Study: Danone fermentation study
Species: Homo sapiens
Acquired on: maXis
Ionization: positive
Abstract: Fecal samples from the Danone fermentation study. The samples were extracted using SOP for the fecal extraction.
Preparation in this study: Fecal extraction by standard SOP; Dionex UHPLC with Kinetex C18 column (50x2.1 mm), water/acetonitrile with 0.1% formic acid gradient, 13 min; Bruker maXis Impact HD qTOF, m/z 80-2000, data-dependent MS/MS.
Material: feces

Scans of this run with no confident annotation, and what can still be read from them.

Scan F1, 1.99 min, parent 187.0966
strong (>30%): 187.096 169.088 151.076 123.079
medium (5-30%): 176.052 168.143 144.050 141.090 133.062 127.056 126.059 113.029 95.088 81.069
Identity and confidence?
Ion formula C9H15O4+; adduct and structure open. This scan alone may not settle the call.

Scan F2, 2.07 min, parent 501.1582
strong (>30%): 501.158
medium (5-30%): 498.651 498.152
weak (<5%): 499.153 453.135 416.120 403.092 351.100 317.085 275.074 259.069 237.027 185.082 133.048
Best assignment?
Ion formula probably C20H30NaO13+.

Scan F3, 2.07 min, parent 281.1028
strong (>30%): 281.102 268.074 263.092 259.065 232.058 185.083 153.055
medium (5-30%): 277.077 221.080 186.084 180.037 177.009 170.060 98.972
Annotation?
Ion formula probably C14H17O6+. Possibly formed in the source. Some main peaks are unassigned, so the spectrum may be mixed.

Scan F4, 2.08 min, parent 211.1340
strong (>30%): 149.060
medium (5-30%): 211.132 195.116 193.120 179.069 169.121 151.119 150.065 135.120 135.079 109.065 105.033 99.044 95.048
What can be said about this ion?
C12H19O3+; most likely C12H18O3 as [M+H]+. No structure assigned. This scan alone may not settle the call.
Peak formulas, by exact mass: 95.048 = C6H7O+; 99.044 = C5H7O2+; 105.033 = C7H5O+; 109.065 = C7H9O+; 149.060 = C9H9O2+ (loss of C3H10O); 211.132 = C12H19O3+ (precursor)

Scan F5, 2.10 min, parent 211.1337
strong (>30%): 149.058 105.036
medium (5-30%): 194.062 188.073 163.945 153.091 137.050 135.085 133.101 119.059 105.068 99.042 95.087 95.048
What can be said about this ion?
Ion formula C12H19O3+; adduct and structure open. This scan alone may not settle the call.

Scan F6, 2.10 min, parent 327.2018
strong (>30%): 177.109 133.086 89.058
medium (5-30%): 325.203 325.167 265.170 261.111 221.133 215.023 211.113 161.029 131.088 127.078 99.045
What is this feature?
Low-mass fragments fit 99.045 C5H7O2+.

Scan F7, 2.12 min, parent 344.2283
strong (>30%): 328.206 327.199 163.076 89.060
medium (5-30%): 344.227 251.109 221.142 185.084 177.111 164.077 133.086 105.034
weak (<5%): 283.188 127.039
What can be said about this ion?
Ion formula probably C14H34NO8+. This scan alone may not settle the call.
Peak formulas, by exact mass: 89.060 = C4H9O2+; 105.034 = C7H5O+; 127.039 = C6H7O3+; 133.086 = C6H13O3+; 163.076 = C10H11O2+; 344.227 = C14H34NO8+ (precursor)

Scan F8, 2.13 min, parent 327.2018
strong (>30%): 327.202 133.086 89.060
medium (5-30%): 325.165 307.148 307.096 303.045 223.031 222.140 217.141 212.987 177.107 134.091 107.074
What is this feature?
Tentatively heptaethylene glycol, OCCOCCOCCOCCOCCOCCOCCO (C14H30O8, [M+H]+).
Structure candidates for C14H30O8 [M+H]+, most likely first: heptaethylene glycol, OCCOCCOCCOCCOCCOCCOCCO, p=58%; none of these, p=42%
Peak formulas, by exact mass: 89.060 = C4H9O2+; 133.086 = C6H13O3+; 327.202 = C14H31O8+ (precursor)

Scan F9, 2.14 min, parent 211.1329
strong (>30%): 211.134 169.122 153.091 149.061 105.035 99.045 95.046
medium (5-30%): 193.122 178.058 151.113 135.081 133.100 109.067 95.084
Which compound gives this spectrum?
Ion formula C12H19O3+; adduct and structure open. This scan alone may not settle the call.

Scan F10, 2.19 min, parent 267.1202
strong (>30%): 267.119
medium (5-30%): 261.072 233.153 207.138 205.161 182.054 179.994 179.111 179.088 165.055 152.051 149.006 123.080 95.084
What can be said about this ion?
Ion formula probably C12H20NaO5+. The call may need more than this one scan.

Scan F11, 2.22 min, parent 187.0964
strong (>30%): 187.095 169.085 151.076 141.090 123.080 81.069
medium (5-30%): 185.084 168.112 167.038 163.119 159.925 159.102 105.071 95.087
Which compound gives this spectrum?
Losses from the precursor: H2O to 169.085, 2 H2O to 151.076, CH2O2 to 141.090, CH2O2 + H2O to 123.080. Formula candidates: C9H15O4+, score 0.95. Top candidate: [M+H]+ of C9H14O4. Under C9H15O4+: assigned ions: 169.085 C9H13O3+, 159.102 C8H15O3+, 151.076 C9H11O2+, 123.080 C8H11O+, 105.071 C8H9+, 81.069 C6H9+. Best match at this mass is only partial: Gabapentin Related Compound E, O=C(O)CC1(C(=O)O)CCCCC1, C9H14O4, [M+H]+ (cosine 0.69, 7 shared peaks).

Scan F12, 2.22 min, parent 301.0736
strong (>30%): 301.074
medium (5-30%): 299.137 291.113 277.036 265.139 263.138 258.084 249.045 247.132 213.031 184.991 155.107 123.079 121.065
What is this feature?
Ion formula probably C16H14ClN2O2+. This scan alone may not settle the call.

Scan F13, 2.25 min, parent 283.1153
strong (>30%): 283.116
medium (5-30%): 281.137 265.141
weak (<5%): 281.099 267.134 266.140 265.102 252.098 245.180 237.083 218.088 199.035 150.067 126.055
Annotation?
No annotation.

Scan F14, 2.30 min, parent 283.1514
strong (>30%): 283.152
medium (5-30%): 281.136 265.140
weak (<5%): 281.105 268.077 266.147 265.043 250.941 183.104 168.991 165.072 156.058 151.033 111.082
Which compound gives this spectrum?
Losses from the precursor: H2O to 265.140.

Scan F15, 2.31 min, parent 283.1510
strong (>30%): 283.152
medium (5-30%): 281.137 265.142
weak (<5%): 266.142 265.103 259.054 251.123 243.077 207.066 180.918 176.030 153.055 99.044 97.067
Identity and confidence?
Low-mass fragments fit 99.044 C5H7O2+.

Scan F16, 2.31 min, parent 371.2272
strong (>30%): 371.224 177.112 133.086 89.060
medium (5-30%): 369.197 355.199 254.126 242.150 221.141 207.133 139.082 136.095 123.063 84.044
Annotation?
Low-mass fragments fit 89.060 C4H9O2+, 84.044 C4H6NO+. Formula candidates: C16H35O9+, score 0.44.

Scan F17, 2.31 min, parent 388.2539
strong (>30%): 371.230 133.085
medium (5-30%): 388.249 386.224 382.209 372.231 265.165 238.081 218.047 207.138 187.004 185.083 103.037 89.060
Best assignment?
Ion formula probably C16H38NO9+. This scan alone may not settle the call.

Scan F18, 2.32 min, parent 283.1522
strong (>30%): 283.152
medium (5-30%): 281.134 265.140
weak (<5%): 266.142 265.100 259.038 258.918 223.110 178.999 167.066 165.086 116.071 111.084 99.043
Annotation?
Low-mass fragments fit 116.071 C5H10NO2+.

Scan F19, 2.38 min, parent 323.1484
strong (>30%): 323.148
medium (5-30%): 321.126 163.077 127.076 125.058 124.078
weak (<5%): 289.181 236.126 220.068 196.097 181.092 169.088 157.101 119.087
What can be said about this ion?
Low-mass fragments fit 157.101 C12H13+, 127.076 C7H11O2+.

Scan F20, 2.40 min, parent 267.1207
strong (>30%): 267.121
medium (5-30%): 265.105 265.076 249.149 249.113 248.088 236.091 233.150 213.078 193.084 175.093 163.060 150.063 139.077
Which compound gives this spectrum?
Ion formula probably C12H20NaO5+. Another ion of the same compound would help confirm this.

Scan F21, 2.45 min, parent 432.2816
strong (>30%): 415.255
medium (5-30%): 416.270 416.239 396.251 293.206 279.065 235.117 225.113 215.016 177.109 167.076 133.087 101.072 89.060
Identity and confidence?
Ion formula probably C18H42NO10+. The call may need more than this one scan.
Structure candidates for C18H38O10 [M+NH4]+, most likely first: Nonaethylene glycol, OCCOCCOCCOCCOCCOCCOCCOCCOCCO, p=48%; none of these, p=52%
Peak formulas, by exact mass: 89.060 = C4H9O2+; 225.113 = C12H17O4+; 235.117 = C10H19O6+; 415.255 = C18H39O10+ (loss of NH3)

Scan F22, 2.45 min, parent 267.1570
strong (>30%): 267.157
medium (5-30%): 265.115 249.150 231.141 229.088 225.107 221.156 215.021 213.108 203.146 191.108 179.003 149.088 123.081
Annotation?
Ion formula C13H24NaO4+; adduct and structure open. This scan alone may not settle the call.

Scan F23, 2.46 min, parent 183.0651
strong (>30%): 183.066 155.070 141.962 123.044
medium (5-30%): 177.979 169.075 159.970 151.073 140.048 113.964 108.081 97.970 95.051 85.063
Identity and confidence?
Tentatively Syringaldehyde, COc1cc(C=O)cc(OC)c1O or a related isomer (C9H10O4, [M+H]+). This scan alone may not settle the call.
Structure candidates for C9H10O4 [M+H]+, most likely first: Syringaldehyde, COc1cc(C=O)cc(OC)c1O, p=23%; 2-hydroxy-4,6-dimethoxybenzaldehyde, COc1cc(O)c(C=O)c(OC)c1, p=6%; 2-hydroxy-3,4-dimethoxybenzaldehyde, COc1ccc(C=O)c(O)c1OC, p=6%; 3,4-Dimethoxy-5-hydroxybenzaldehyde, COc1cc(C=O)cc(O)c1OC, p=4%; none of these, p=61%
Peak formulas, by exact mass: 123.044 = C7H7O2+ (loss of C2H4O2); 155.070 = C8H11O3+ (loss of CO); 183.066 = C9H11O4+ (precursor)

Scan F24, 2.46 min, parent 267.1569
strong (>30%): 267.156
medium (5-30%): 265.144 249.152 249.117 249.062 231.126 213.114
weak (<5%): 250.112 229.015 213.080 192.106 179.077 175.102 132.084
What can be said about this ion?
Ion formula C13H24NaO4+; adduct and structure open. This scan alone may not settle the call.

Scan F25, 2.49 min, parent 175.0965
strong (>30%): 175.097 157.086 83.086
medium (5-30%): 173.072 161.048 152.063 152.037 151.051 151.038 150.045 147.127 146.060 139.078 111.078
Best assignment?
C8H15O4+; most likely C8H14O4 as [M+H]+. No structure assigned. This scan alone may not settle the call.
Peak formulas, by exact mass: 83.086 = C6H11+ (loss of C2H4O4); 157.086 = C8H13O3+ (loss of H2O); 175.097 = C8H15O4+ (precursor)

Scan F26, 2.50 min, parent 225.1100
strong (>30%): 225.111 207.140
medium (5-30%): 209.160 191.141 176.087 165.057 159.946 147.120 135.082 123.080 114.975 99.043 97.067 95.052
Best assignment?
Ion formula probably C10H18NaO4+. This scan alone may not settle the call.

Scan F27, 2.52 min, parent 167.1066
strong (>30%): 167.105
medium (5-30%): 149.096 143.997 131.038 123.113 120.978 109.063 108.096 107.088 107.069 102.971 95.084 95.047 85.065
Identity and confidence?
C10H15O2+; most likely C10H14O2 as [M+H]+. No structure assigned.

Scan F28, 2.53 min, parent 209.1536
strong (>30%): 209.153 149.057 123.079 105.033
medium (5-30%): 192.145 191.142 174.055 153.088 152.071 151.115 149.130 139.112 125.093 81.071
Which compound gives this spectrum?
Ion formula C13H21O2+; adduct and structure open.

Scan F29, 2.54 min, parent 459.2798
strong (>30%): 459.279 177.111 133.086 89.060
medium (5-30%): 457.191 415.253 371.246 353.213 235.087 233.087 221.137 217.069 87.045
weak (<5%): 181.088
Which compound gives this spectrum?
[M+H]+ of C20H42O11, probably decaethylene glycol, OCCOCCOCCOCCOCCOCCOCCOCCOCCOCCO. Likely class: Organooxygen compounds.
Structure candidates for C20H42O11 [M+H]+, most likely first: decaethylene glycol, OCCOCCOCCOCCOCCOCCOCCOCCOCCOCCO, p=82%; none of these, p=18%
Peak formulas, by exact mass: 87.045 = C4H7O2+; 89.060 = C4H9O2+ (*CCOCCO); 133.086 = C6H13O3+ (*CCOCCOCCO); 415.253 = C18H39O10+ (loss of C2H4O); 459.279 = C20H43O11+ (precursor)
